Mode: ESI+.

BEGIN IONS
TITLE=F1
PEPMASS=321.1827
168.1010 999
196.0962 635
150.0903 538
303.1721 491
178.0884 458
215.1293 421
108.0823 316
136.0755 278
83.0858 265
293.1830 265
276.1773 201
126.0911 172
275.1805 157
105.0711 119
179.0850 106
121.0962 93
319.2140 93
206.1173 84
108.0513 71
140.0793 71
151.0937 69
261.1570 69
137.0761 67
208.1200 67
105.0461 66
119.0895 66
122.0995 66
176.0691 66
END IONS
Likely formula C17H24N2O4 ([M+H]+, ion C17H25N2O4+). Estimated probability 0.87. It comes off at 2.9 min.

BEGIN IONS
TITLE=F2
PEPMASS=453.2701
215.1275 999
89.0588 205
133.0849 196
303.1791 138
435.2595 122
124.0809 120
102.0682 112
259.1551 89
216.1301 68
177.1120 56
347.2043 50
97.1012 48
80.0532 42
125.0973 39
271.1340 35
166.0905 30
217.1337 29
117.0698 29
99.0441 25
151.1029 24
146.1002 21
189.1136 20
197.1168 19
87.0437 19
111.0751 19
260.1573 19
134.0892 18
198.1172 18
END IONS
Likely formula C21H40O10 ([M+H]+, ion C21H41O10+). Estimated probability 0.84. It comes off at 2.9 min.
Possible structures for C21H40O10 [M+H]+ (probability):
  O=C(O)CCCCCCCC(=O)OCCOCCOCCOCCOCCOCCO (in silico): 20%
  not listed: 80%

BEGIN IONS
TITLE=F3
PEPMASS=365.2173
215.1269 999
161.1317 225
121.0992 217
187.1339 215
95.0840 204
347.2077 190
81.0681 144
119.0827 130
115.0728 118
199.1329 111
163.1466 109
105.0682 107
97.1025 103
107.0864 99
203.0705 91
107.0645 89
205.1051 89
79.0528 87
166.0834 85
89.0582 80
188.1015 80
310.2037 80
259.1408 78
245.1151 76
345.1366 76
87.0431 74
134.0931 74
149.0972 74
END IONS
Composition C17H33O8+; not identified further. This scan alone may not settle the call. It comes off at 2.9 min.

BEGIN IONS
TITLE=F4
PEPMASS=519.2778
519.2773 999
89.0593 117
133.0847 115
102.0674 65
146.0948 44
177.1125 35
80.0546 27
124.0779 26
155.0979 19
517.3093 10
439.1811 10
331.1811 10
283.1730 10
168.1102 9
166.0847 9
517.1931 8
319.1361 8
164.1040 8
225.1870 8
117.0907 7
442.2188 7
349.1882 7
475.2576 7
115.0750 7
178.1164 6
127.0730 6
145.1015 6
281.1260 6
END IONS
Likely formula C23H44O11 ([M+Na]+, ion C23H44NaO11+). Another ion of the same compound would help confirm this. Estimated probability 0.88. It comes off at 2.9 min.

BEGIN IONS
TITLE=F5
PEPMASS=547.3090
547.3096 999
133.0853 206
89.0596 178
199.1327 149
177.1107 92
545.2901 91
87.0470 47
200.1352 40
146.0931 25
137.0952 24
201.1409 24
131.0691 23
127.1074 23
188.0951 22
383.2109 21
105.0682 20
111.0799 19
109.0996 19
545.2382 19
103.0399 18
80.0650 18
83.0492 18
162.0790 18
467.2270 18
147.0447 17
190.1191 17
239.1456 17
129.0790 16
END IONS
Best ion formula, uncertain: C27H47O11+. This scan alone may not settle the call. Estimated probability 0.79. It comes off at 3.0 min.

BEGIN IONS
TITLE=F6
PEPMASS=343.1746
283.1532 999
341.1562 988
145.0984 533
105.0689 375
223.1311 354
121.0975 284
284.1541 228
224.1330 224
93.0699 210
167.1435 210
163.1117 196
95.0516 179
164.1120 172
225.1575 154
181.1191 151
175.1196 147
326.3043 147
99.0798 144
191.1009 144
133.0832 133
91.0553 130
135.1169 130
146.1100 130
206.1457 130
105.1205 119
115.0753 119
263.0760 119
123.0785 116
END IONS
Best ion formula, uncertain: C17H27O7+. It comes off at 3.0 min.

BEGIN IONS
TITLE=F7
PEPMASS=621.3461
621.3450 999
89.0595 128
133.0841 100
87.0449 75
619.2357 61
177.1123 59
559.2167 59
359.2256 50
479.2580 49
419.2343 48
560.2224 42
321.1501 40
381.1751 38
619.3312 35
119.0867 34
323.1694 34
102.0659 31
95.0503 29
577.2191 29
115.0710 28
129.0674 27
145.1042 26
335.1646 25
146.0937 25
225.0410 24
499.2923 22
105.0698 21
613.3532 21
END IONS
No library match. Formula: undetermined. Fragments with one fitting formula: 105.0698 C8H9+, 89.0595 C4H9O2+. It comes off at 3.0 min.

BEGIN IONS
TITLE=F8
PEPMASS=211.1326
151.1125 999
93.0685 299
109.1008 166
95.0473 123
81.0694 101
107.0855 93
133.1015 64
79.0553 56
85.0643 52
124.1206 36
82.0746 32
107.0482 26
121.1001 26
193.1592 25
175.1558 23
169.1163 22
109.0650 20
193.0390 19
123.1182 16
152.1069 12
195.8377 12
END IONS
Composition C12H19O3+; not identified further. This scan alone may not settle the call. It comes off at 3.1 min.

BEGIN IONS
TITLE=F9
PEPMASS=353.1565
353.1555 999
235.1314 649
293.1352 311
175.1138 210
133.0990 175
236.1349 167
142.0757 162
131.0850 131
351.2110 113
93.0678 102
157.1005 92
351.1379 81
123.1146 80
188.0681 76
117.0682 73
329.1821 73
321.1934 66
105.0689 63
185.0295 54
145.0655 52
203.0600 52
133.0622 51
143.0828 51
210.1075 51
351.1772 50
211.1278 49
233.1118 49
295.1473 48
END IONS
Best ion formula, uncertain: C16H26NaO7+. Estimated probability 0.83. It comes off at 3.1 min.

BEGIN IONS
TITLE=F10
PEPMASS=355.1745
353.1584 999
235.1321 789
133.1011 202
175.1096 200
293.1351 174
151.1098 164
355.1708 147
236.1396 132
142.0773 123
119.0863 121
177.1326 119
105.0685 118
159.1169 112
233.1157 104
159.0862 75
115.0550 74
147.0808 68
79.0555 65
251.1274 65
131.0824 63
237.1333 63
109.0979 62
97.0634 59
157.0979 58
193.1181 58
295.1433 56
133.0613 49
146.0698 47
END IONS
Likely formula C18H26O7 ([M+H]+, ion C18H27O7+). It comes off at 3.1 min.

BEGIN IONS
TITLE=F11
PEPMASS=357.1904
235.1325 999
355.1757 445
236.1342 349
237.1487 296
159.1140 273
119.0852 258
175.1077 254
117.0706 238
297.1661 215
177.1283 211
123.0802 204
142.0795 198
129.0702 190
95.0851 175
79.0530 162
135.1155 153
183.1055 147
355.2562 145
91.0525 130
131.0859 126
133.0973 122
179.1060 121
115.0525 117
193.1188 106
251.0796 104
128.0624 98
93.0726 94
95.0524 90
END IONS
Best ion formula, uncertain: C18H29O7+. It comes off at 3.1 min.

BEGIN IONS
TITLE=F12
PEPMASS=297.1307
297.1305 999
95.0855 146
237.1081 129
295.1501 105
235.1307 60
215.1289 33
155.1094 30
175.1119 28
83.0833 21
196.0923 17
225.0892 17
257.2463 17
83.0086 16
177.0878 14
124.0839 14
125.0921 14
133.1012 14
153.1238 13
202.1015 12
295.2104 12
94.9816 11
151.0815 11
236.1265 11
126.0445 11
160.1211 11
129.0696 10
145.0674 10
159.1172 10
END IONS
Best ion formula, uncertain: C13H22NaO6+. Estimated probability 0.83. It comes off at 3.1 min.
Possible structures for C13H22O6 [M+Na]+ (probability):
  4,7-diacetyloxyheptyl acetate, CC(=O)OCCCC(CCCOC(C)=O)OC(C)=O: 10%
  not listed: 90%

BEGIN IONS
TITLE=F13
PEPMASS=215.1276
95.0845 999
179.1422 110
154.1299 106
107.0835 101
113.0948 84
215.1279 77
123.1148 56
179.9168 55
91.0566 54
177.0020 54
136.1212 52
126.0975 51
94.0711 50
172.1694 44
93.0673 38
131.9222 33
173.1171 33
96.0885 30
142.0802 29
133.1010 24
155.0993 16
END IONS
Best ion formula, uncertain: C11H19O4+. Possibly formed in the source. Estimated probability 0.69. It comes off at 3.1 min.

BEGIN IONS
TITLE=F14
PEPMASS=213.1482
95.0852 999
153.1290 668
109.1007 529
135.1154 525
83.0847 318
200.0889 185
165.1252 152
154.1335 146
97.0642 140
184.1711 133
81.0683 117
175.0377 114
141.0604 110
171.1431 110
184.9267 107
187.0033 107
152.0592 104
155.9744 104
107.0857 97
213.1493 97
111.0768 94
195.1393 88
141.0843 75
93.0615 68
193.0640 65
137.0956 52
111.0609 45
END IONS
Composition C12H21O3+; not identified further. This scan alone may not settle the call. Estimated probability 0.97. It comes off at 3.2 min.
Possible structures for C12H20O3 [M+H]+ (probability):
  2-Acetoxy-1,8-cineole, (+)-endo-, CC(=O)OC1CC2CCC1(C)OC2(C)C: 10%
  CC(=O)OC1CC2(C)CCC1C(C)(C)O2: 7%
  2-hexyl-3,3a,4,6a-tetrahydro-2H-furo[2,3-b]furan-5-one, CCCCCCC1CC2CC(=O)OC2O1: 4%
  CC(=O)OC1CC2(C(C)C)CCC1(C)O2: 4%
  not listed: 75%

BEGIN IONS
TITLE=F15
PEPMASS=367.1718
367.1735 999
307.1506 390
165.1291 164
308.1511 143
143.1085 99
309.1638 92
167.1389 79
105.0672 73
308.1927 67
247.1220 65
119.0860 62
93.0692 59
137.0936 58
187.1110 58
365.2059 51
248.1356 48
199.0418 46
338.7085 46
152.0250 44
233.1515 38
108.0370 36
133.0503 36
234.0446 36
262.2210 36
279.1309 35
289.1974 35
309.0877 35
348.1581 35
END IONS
Best ion formula, uncertain: C17H28NaO7+. This scan alone may not settle the call. It comes off at 3.2 min.

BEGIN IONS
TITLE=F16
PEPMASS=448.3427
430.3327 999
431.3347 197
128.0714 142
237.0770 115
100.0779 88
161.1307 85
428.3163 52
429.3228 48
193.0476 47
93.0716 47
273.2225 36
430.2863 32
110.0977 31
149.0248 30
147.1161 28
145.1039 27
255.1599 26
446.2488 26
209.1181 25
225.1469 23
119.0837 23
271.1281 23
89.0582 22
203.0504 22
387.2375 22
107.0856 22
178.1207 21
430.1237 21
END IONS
Composition C27H46NO4+; not identified further. Likely class: Steroids and steroid derivatives. This scan alone may not settle the call. Estimated probability 0.90. It comes off at 3.2 min.

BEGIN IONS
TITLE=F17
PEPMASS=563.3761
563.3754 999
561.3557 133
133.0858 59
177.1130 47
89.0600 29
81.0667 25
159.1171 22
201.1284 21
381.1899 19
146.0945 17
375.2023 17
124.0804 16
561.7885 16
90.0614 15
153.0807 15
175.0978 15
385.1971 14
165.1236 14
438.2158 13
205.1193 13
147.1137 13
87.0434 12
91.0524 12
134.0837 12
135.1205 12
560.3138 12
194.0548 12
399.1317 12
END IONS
Composition C27H56NaO10+; not identified further. Another ion of the same compound would help confirm this. It comes off at 3.2 min.

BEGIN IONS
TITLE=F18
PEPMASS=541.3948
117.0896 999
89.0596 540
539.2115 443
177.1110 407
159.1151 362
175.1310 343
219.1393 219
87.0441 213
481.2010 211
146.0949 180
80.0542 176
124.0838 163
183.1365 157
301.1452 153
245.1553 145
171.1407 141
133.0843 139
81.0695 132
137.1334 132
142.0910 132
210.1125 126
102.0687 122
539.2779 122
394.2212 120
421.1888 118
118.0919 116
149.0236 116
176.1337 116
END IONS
Composition C27H57O10+; not identified further. This scan alone may not settle the call. It comes off at 3.2 min.

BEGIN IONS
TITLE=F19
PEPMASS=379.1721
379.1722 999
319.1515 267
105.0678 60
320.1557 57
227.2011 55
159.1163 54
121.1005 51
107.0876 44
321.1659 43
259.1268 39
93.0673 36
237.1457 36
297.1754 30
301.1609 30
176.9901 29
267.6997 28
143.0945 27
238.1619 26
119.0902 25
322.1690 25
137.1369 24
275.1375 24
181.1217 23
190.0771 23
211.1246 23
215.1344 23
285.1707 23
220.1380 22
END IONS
Best ion formula, uncertain: C18H28NaO7+. Estimated probability 0.83. It comes off at 3.2 min.

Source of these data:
Organism: Homo sapiens
Acquired on: maXis
Study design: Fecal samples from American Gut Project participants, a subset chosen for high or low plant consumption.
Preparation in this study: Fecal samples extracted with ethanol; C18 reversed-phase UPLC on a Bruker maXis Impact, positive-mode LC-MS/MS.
Run details: extract: ethanol; material: feces; method: C18 RP-UPLC, Bruker maXis Impact, positive mode
Study: AGP high/low plant consumption subset
Accession: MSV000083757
